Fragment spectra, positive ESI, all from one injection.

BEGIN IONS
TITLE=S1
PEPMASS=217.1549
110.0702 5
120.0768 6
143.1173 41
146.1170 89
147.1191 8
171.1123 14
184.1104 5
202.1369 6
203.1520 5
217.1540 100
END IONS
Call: Likely formula C10H20N2O3 ([M+H]+, ion C10H21N2O3+). Class: Carboxylic acids and derivatives. (p = 0.80). RT = 135 s.
Peak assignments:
217.1540 precursor
171.1123 C8H15N2O2+
146.1170 C7H16NO2+
143.1173 C7H15N2O+

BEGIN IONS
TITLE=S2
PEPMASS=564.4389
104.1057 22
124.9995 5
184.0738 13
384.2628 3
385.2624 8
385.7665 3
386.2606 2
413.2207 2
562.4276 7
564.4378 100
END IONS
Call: Composition C30H63NO6P+; not identified further. RT = 597 s

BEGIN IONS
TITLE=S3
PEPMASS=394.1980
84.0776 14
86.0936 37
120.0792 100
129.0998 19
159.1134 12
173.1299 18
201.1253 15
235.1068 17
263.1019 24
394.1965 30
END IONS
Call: Likely formula C19H27N3O6 ([M+H]+, ion C19H28N3O6+). RT = 182 s

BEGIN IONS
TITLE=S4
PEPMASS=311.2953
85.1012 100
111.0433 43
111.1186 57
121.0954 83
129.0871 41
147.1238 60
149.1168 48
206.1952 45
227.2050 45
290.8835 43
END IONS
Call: Ion formula probably C20H39O2+. Some main peaks are unassigned, so the spectrum may be mixed. RT = 687 s

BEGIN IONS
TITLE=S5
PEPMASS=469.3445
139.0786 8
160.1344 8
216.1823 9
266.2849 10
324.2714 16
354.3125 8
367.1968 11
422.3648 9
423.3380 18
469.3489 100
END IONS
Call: Precursor loses CH2O2 to 423.3380. RT = 662 s

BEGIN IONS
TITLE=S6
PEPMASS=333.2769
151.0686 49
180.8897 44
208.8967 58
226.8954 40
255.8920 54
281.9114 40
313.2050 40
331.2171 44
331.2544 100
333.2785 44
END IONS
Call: Composition C20H38NaO2+; not identified further. This ion alone may not settle the call. Some main peaks are unassigned, so the spectrum may be mixed. RT = 899 s

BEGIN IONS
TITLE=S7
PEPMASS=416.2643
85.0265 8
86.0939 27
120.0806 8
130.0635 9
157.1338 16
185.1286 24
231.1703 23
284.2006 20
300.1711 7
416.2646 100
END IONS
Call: By mass alone: 157.1338 C8H17N2O+, 120.0806 C8H10N+. Commonly read as 120.0806 (phenylalanine immonium), though other structures fit. RT = 187 s

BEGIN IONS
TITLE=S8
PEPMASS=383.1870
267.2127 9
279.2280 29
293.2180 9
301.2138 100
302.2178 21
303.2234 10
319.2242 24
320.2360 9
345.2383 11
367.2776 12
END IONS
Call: Ion formula probably C18H32NaO5S+. (p = 0.53). RT = 347 s.
Ranked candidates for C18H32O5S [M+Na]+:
12-sulfooctadeca-9,12-dienoic acid, CCCCCC=C(CC=CCCCCCCCC(=O)O)S(=O)(=O)O, p=32%
not listed, p=68%
Peak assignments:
319.2242 C18H32NaO3+
301.2138 C18H30NaO2+
279.2280 C16H32NaO2+

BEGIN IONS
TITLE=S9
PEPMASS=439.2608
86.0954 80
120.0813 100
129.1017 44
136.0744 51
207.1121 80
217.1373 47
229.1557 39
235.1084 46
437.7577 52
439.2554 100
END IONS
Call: By mass alone: 120.0813 C8H10N+. Commonly read as 120.0813 (phenylalanine immonium), though other structures fit. RT = 196 s

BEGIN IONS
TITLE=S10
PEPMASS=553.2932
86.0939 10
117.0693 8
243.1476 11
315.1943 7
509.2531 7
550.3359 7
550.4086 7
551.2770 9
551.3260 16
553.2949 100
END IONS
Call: By mass alone: 117.0693 C9H9+. RT = 324 s

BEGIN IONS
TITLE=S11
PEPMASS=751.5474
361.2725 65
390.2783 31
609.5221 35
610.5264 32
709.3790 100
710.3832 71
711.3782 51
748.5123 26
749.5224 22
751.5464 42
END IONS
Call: Ion formula probably C43H77NO7P+. What was isolated is the M+1 isotope of that ion. RT = 840 s

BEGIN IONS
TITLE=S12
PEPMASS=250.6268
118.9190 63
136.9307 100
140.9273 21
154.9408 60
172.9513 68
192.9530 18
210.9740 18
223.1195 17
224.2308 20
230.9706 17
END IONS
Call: Reads as inorganic or metal-containing ion. (p = 0.65). RT = 450 s

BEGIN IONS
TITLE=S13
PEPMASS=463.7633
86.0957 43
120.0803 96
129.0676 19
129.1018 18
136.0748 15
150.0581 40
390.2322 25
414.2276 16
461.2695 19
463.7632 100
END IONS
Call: By mass alone: 120.0803 C8H10N+, 86.0957 C5H12N+. Commonly read as 120.0803 (phenylalanine immonium), 86.0957 (leucine or isoleucine immonium), though other structures fit. RT = 224 s

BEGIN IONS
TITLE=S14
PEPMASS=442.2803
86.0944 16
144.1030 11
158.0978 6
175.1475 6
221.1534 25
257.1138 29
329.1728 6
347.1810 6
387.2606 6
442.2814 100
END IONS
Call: Unassigned. RT = 268 s

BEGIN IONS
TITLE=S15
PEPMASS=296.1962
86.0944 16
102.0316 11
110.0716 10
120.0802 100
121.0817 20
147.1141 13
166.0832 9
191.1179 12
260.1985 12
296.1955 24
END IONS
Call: By mass alone: 120.0802 C8H10N+. Commonly read as 120.0802 (phenylalanine immonium), though other structures fit. RT = 175 s

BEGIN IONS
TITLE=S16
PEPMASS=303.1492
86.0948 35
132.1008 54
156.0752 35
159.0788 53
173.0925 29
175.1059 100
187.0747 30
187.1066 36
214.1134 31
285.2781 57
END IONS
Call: No annotation. RT = 36 s

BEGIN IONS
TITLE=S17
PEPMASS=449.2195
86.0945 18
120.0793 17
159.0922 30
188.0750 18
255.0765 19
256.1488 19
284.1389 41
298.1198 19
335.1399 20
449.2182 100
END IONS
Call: Ion formula probably C25H29N4O4+. (p = 0.55). RT = 211 s.
Ranked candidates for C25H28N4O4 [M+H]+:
O=C(O)C(Cc1ccccc1)NC(=O)C(Cc1c[nH]c2ccccc12)NC(=O)C1CCCN1, p=10%
NC(Cc1c[nH]c2ccccc12)C(=O)N1CCC(C(=O)NC(C(=O)O)c2ccccc2)CC1, p=3%
not listed, p=87%
Peak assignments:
449.2182 precursor
335.1399 C20H19N2O3+
284.1389 C16H18N3O2+
255.0765 C14H11N2O3+
159.0922 C10H11N2+

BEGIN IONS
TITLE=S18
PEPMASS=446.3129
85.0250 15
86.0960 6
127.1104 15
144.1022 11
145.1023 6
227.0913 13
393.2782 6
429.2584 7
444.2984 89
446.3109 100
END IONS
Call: By mass alone: 144.1022 C7H14NO2+, 86.0960 C5H12N+. RT = 297 s

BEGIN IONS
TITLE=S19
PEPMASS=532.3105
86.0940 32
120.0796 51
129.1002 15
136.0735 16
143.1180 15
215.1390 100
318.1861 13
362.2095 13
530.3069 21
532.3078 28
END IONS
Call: By mass alone: 143.1180 C7H15N2O+. RT = 218 s

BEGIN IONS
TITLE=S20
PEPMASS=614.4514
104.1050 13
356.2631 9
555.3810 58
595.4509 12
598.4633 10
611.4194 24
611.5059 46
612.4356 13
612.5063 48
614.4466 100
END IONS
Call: No annotation. RT = 656 s

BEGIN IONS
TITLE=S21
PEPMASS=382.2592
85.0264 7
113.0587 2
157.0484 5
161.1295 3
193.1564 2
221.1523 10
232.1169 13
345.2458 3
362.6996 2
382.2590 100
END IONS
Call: Ion formula probably C21H36NO5+. RT = 319 s

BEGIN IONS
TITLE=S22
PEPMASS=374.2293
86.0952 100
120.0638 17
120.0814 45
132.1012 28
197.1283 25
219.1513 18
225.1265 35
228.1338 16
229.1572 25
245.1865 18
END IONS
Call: Ion formula probably C17H32N3O6+. RT = 196 s

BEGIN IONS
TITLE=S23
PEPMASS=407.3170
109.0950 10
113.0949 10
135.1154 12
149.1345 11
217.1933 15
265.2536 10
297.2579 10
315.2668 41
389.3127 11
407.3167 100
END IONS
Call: Tentatively the lipid MG 22:4 (C25H42O4, [M+H]+). RT = 596 s

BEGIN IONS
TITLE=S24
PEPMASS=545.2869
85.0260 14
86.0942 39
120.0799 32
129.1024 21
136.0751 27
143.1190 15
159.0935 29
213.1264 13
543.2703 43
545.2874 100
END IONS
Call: By mass alone: 129.1024 C6H13N2O+, 120.0799 C8H10N+. Commonly read as 120.0799 (phenylalanine immonium), though other structures fit. RT = 221 s

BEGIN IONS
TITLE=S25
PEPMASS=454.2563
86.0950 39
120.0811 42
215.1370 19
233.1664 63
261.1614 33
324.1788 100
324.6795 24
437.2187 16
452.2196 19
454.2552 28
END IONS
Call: By mass alone: 120.0811 C8H10N+. Commonly read as 120.0811 (phenylalanine immonium), though other structures fit. RT = 225 s

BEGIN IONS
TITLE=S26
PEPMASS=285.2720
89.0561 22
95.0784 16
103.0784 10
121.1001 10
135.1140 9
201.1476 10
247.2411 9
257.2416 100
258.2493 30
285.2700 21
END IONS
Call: Unassigned. RT = 901 s

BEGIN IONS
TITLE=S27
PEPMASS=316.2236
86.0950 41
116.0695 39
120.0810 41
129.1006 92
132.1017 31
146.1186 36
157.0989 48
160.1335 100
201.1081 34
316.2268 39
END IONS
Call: Ion formula probably C15H30N3O4+. RT = 200 s

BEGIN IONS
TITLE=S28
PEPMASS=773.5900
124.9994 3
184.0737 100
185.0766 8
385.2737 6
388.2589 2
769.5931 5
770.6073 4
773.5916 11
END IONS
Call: Ion formula probably C43H83NO8P+. RT = 755 s

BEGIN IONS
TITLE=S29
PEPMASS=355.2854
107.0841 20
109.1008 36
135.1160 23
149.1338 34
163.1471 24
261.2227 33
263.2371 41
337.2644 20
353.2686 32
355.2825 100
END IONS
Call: Ion formula probably C21H39O4+. RT = 437 s

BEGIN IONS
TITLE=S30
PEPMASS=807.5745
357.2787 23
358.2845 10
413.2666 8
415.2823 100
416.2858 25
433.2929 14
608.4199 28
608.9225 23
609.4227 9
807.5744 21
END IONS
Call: Composition C48H80NaO8+; not identified further. A better scan would help confirm this. (p = 0.95). RT = 409 s.
Peak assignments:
807.5744 precursor
357.2787 C24H37O2+

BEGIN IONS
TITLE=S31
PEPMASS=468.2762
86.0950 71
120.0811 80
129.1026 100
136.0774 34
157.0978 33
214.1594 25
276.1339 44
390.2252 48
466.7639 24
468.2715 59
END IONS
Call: By mass alone: 129.1026 C6H13N2O+, 120.0811 C8H10N+. Commonly read as 120.0811 (phenylalanine immonium), though other structures fit. RT = 230 s

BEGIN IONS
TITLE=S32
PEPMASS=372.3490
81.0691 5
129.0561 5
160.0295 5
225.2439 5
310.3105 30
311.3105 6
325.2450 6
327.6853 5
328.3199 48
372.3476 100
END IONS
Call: Ion formula probably C22H46NO3+. (p = 0.53). RT = 503 s.
Peak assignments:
372.3476 precursor
328.3199 C20H42NO2+
310.3105 C20H40NO+
81.0691 C6H9+

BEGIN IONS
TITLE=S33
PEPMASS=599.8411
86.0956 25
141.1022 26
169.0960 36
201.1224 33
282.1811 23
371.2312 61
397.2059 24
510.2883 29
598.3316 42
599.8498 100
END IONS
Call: By mass alone: 141.1022 C7H13N2O+, 86.0956 C5H12N+. Commonly read as 86.0956 (leucine or isoleucine immonium), though other structures fit. RT = 176 s

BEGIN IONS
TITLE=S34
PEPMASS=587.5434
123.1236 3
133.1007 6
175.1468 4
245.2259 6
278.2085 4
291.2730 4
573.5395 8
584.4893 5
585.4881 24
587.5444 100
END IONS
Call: By mass alone: 133.1007 C10H13+. RT = 812 s

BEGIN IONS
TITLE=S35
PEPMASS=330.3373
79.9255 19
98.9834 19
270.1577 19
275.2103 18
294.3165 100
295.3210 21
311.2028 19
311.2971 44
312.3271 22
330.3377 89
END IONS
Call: Composition C20H44NO2+; not identified further. Some main peaks are unassigned, so the spectrum may be mixed. RT = 388 s

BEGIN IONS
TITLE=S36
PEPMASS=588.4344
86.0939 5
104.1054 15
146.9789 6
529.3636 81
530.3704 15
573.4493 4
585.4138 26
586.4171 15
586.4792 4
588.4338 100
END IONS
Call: Tentatively the lipid LPC O-22:0 (C30H64NO6P, [M+Na]+). A better scan would help confirm this. (p = 0.69). RT = 650 s.
Peak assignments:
588.4338 precursor
529.3636 C27H55NaO6P+

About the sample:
Organism or sample type: Mus musculus
Instrument: maXis
Preparation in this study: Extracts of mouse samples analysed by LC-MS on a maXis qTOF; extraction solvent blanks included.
This injection: model: MUP-uPA; genotype: Iga knockout
Data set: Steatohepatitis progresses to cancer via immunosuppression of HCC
